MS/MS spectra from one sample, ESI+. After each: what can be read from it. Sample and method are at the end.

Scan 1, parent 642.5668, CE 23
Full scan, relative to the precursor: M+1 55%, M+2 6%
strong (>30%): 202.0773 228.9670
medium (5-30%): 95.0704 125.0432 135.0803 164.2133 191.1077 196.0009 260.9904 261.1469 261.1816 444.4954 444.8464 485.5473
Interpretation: Best ion formula, uncertain: C38H76NO6+. This scan alone may not settle the call. RT = 22.1 min

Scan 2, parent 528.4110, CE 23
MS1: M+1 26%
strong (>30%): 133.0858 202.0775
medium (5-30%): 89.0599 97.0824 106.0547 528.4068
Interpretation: Ion formula C26H58NO9+; adduct and structure open. This scan alone may not settle the call. RT = 22.1 min

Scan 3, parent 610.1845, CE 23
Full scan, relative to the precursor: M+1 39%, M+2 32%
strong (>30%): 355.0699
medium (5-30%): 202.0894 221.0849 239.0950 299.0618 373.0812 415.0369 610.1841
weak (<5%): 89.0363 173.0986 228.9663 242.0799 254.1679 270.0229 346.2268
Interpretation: Likely siloxane background ion. (p = 0.95). RT = 22.2 min

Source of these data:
Species: Homo sapiens
Acquired on: Thermo Orbitrap Exploris 240
Sample metadata: strain: HFF-hTERT fibroblasts; treatment: HCMV infection (TB40/E-GFP); material: cultured fibroblast cells; time: 24 hours post infection; chromatography: Reversed phase; Phenomenex Kinetex C18 (100 x 2.1mm,2.6um)
Data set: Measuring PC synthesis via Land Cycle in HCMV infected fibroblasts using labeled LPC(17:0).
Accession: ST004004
